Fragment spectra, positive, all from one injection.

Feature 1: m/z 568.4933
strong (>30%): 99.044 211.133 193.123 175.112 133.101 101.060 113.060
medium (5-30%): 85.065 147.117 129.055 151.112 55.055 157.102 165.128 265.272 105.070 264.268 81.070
Composition C34H66NO5+; not identified further. Likely class: Carboxylic acids and derivatives. This scan alone may not settle the call. Estimated probability 0.95. Elutes at 430 s.
Peak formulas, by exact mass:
55.055 C4H7+
81.070 C6H9+
85.065 C5H9O+
99.044 C5H7O2+
101.060 C5H9O2+
105.070 C8H9+
113.060 C6H9O2+
129.055 C6H9O3+
147.117 C11H15+
151.112 C10H15O+
157.102 C12H13+
165.128 C11H17O+
175.112 C12H15O+
193.123 C12H17O2+
211.133 C12H19O3+
264.268 C18H34N+

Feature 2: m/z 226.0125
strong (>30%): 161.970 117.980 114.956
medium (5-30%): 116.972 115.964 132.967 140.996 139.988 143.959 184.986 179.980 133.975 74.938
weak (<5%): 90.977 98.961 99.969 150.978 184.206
Reads as inorganic or metal-containing ion. Estimated probability 0.80. Elutes at 437 s.

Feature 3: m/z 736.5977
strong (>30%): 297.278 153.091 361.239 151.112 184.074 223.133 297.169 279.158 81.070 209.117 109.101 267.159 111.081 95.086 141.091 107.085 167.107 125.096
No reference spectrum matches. Candidate ion formulas, none certain: C40H82NO10+ (score 0.16, explains 95%). Fragments with one fitting formula: 151.112 C10H15O+, 109.101 C8H13+, 107.085 C8H11+, 95.086 C7H11+, 81.070 C6H9+. Elutes at 427 s.

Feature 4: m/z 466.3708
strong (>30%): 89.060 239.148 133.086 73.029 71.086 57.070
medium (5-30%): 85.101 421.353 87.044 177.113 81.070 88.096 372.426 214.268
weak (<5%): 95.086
Best ion formula, uncertain: C24H52NO7+. This scan alone may not settle the call. Estimated probability 0.55. Elutes at 436 s.
Peak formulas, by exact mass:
57.070 C4H9+
71.086 C5H11+
73.029 C3H5O2+
81.070 C6H9+
85.101 C6H13+
87.044 C4H7O2+
95.086 C7H11+
239.148 C10H23O6+
421.353 C23H49O6+ (CH3NO lost)

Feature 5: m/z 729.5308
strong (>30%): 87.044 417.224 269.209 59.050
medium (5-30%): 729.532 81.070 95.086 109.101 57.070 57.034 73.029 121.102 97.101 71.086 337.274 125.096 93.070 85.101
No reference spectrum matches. Formula: undetermined. Fragments with one fitting formula: 109.101 C8H13+, 97.101 C7H13+, 95.086 C7H11+, 93.070 C7H9+, 87.044 C4H7O2+, 85.101 C6H13+, 81.070 C6H9+, 73.029 C3H5O2+, 71.086 C5H11+, 59.050 C3H7O+, 57.070 C4H9+, 57.034 C3H5O+. Elutes at 433 s.

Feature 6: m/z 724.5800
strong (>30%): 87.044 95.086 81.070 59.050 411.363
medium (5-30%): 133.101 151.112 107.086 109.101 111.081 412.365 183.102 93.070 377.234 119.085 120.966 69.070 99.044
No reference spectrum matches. Formula: undetermined. Fragments with one fitting formula: 119.085 C9H11+, 109.101 C8H13+, 107.086 C8H11+, 95.086 C7H11+, 93.070 C7H9+, 87.044 C4H7O2+, 81.070 C6H9+, 69.070 C5H9+, 59.050 C3H7O+. Elutes at 440 s.

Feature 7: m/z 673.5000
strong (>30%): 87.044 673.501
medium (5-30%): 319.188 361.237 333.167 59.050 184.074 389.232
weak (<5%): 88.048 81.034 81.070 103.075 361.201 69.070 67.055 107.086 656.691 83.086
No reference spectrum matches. Candidate ion formulas, none certain: C36H69N2O9+ (score 0.09, explains 88%). Fragments with one fitting formula: 87.044 C4H7O2+, 59.050 C3H7O+. Elutes at 438 s.

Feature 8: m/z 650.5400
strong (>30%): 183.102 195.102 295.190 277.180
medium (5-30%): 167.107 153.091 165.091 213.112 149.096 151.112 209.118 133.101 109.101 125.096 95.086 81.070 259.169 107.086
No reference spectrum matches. Formula: undetermined. Fragments with one fitting formula: 109.101 C8H13+, 107.086 C8H11+, 95.086 C7H11+, 81.070 C6H9+. Elutes at 428 s.

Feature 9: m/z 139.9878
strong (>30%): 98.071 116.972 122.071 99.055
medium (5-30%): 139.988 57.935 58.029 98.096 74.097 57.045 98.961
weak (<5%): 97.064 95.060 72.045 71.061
Reads as inorganic or metal-containing ion. This scan alone may not settle the call. Estimated probability 0.78. Elutes at 429 s.

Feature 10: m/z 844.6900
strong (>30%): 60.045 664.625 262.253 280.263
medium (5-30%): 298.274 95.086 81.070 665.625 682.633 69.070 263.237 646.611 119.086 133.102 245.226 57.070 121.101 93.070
A weak lead: HexCer 42:1;O4, C48H93NO10, [M+H]+. Estimated probability 0.62. Elutes at 432 s.
Peak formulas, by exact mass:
57.070 C4H9+
60.045 C2H6NO+
69.070 C5H9+
81.070 C6H9+
93.070 C7H9+
95.086 C7H11+
119.086 C9H11+
245.226 C18H29+
262.253 C18H32N+
263.237 C18H31O+
280.263 C18H34NO+
298.274 C18H36NO2+
646.611 C42H80NO3+
664.625 C42H82NO4+
682.633 C42H84NO5+

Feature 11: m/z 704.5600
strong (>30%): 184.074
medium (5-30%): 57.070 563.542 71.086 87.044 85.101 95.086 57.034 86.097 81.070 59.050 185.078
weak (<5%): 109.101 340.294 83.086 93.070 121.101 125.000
Best ion formula, uncertain: C39H79NO7P+. Likely class: Glycerophospholipids. Estimated probability 0.79. Elutes at 438 s.
Peak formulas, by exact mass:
57.034 C3H5O+
57.070 C4H9+
59.050 C3H7O+
71.086 C5H11+
81.070 C6H9+
85.101 C6H13+
86.097 C5H12N+
87.044 C4H7O2+
95.086 C7H11+
184.074 C5H15NO4P+
563.542 C37H71O3+

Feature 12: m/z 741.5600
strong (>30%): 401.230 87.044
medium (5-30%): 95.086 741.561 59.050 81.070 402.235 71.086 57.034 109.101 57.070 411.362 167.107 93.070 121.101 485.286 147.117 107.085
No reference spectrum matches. Candidate ion formulas, none certain: C41H77N2O9+ (score 0.11, explains 96%). Fragments with one fitting formula: 147.117 C11H15+, 109.101 C8H13+, 107.085 C8H11+, 95.086 C7H11+, 93.070 C7H9+, 87.044 C4H7O2+, 81.070 C6H9+, 71.086 C5H11+, 59.050 C3H7O+, 57.070 C4H9+, 57.034 C3H5O+. Elutes at 427 s.

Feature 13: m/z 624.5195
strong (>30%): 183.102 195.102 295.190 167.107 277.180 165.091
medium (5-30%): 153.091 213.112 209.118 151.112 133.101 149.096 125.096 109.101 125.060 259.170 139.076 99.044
Best ion formula, uncertain: C37H70NO6+. Estimated probability 0.52. Elutes at 429 s.
Peak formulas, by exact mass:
99.044 C5H7O2+
109.101 C8H13+
125.060 C7H9O2+
139.076 C8H11O2+
151.112 C10H15O+
153.091 C9H13O2+
165.091 C10H13O2+
167.107 C10H15O2+
183.102 C10H15O3+
195.102 C11H15O3+
209.118 C12H17O3+
213.112 C11H17O4+
259.170 C17H23O2+
277.180 C17H25O3+
295.190 C17H27O4+

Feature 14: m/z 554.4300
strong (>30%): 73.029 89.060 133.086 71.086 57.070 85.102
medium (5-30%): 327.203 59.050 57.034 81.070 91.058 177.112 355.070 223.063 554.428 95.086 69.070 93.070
Best ion formula, uncertain: C28H60NO9+. This scan alone may not settle the call. Estimated probability 0.60. Elutes at 428 s.
Peak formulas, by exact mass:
57.034 C3H5O+
57.070 C4H9+
59.050 C3H7O+
69.070 C5H9+
71.086 C5H11+
73.029 C3H5O2+
81.070 C6H9+
85.102 C6H13+
89.060 C4H9O2+
93.070 C7H9+
95.086 C7H11+
177.112 C8H17O4+
327.203 C14H31O8+
554.428 C28H60NO9+ precursor
Structure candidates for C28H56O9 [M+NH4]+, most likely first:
0.14 CCCCCCCCCCCCCC(=O)OCCOCCOCCOCCOCCOCCOCCO
0.86 not listed

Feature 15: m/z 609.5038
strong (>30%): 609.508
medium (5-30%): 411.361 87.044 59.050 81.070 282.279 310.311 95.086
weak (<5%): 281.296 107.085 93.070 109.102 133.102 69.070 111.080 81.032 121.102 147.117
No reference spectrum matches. Formula: undetermined. Fragments with one fitting formula: 147.117 C11H15+, 109.102 C8H13+, 107.085 C8H11+, 95.086 C7H11+, 93.070 C7H9+, 87.044 C4H7O2+, 81.070 C6H9+, 69.070 C5H9+, 59.050 C3H7O+. Elutes at 433 s.

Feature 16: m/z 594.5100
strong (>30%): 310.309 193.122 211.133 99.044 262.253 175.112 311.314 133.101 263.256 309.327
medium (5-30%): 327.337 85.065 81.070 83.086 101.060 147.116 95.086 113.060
Best ion formula, uncertain: C36H68NO5+. This scan alone may not settle the call. Estimated probability 0.64. Elutes at 431 s.
Peak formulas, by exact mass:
81.070 C6H9+
83.086 C6H11+
85.065 C5H9O+
95.086 C7H11+
99.044 C5H7O2+
101.060 C5H9O2+
113.060 C6H9O2+
147.116 C11H15+
175.112 C12H15O+
193.122 C12H17O2+
211.133 C12H19O3+
262.253 C18H32N+
310.309 C20H40NO+

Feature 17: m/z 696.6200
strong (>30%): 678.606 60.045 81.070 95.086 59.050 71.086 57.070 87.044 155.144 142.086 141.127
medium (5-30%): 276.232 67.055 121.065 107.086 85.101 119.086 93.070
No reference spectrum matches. Candidate ion formulas, none certain: C42H83ClN3O2+ (score 0.15, explains 100%). Fragments with one fitting formula: 155.144 C10H19O+, 121.065 C8H9O+, 119.086 C9H11+, 107.086 C8H11+, 95.086 C7H11+, 93.070 C7H9+, 87.044 C4H7O2+, 85.101 C6H13+, 81.070 C6H9+, 71.086 C5H11+, 67.055 C5H7+, 60.045 C2H6NO+, 59.050 C3H7O+, 57.070 C4H9+. Elutes at 428 s.

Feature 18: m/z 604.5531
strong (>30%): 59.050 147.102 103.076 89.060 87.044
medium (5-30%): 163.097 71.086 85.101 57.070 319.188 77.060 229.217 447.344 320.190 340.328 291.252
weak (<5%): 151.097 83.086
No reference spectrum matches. Candidate ion formulas, none certain: C35H74NO6+ (score 0.25, explains 85%). Fragments with one fitting formula: 89.060 C4H9O2+, 87.044 C4H7O2+, 85.101 C6H13+, 77.060 C3H9O2+, 71.086 C5H11+, 59.050 C3H7O+, 57.070 C4H9+. Elutes at 430 s.

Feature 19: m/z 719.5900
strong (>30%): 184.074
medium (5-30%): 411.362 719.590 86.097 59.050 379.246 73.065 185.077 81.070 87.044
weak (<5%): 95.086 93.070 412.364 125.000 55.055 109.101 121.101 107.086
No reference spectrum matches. Formula: undetermined. Fragments with one fitting formula: 87.044 C4H7O2+, 86.097 C5H12N+, 81.070 C6H9+, 73.065 C4H9O+, 59.050 C3H7O+. Elutes at 437 s.

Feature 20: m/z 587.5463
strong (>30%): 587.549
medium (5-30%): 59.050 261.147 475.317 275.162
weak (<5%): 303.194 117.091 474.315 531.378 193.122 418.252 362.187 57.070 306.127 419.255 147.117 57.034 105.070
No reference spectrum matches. Formula: undetermined. Fragments with one fitting formula: 147.117 C11H15+, 105.070 C8H9+, 59.050 C3H7O+, 57.070 C4H9+, 57.034 C3H5O+. Elutes at 429 s.

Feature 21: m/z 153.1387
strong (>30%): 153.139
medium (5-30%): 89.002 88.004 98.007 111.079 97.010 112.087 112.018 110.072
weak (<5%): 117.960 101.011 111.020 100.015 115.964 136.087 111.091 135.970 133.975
Best ion formula, uncertain: C9H17N2+. Another ion of the same compound would help confirm this. Elutes at 432 s.

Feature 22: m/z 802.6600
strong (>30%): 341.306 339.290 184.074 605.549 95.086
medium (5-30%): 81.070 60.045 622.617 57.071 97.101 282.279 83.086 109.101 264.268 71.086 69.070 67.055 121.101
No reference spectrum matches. Formula: undetermined. Fragments with one fitting formula: 109.101 C8H13+, 97.101 C7H13+, 95.086 C7H11+, 83.086 C6H11+, 81.070 C6H9+, 71.086 C5H11+, 69.070 C5H9+, 67.055 C5H7+, 60.045 C2H6NO+, 57.071 C4H9+. Elutes at 436 s.

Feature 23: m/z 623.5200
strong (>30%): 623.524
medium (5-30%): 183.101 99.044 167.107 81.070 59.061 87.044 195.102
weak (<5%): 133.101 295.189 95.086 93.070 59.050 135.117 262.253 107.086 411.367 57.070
Best ion formula, uncertain: C36H72NaO6+. Another ion of the same compound would help confirm this. Estimated probability 0.52. Elutes at 434 s.
Peak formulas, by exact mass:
57.070 C4H9+
59.050 C3H7O+
81.070 C6H9+
87.044 C4H7O2+
93.070 C7H9+
95.086 C7H11+
99.044 C5H7O2+
107.086 C8H11+
135.117 C10H15+
167.107 C10H15O2+
183.101 C10H15O3+
195.102 C11H15O3+
623.524 C36H72NaO6+ precursor

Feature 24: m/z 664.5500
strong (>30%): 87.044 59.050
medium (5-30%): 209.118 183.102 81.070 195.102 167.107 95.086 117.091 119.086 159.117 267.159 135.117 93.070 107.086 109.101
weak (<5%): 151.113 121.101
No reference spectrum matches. Candidate ion formulas, none certain: C40H74NO6+ (score 0.82, explains 100%). The first would be C40H70O6 as [M+NH4]+. Assuming C40H74NO6+: fragments: 267.159 C15H23O4+, 209.118 C12H17O3+, 195.102 C11H15O3+, 183.102 C10H15O3+, 167.107 C10H15O2+, 159.117 C12H15+, 151.113 C10H15O+, 135.117 C10H15+, 119.086 C9H11+, 117.091 C6H13O2+, 109.101 C8H13+, 107.086 C8H11+, 95.086 C7H11+, 93.070 C7H9+, 87.044 C4H7O2+, 81.070 C6H9+, 59.050 C3H7O+. Elutes at 440 s.

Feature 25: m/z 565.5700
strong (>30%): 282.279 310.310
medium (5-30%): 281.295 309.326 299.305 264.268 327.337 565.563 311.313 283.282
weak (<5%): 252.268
[M+H]+ of C36H72N2O2; probably N-[2-(hexadecanoylamino)ethyl]octadecanamide, CCCCCCCCCCCCCCCCCC(=O)NCCNC(=O)CCCCCCCCCCCCCCC or a near isomer. Likely class: Fatty Acyls. Estimated probability 0.73. Elutes at 430 s.
Peak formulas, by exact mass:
264.268 C18H34N+
281.295 C18H37N2+
282.279 C18H36NO+
299.305 C18H39N2O+
309.326 C20H41N2+
310.310 C20H40NO+
327.337 C20H43N2O+
565.563 C36H73N2O2+ precursor
Structure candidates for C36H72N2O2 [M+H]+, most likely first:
0.73 N-[2-(hexadecanoylamino)ethyl]octadecanamide, CCCCCCCCCCCCCCCCCC(=O)NCCNC(=O)CCCCCCCCCCCCCCC
0.27 not listed

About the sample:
Source: Homo sapiens
Mass spectrometer: Q Exactive
Material: arm skin
Clinical group: healthy
Method: C18 positive ESI, Q Exactive
Extract: ethanol-water (9:1)
Study: Amerindians UrbanizationGradient
Tags: feces, urine, skin, urban
Repository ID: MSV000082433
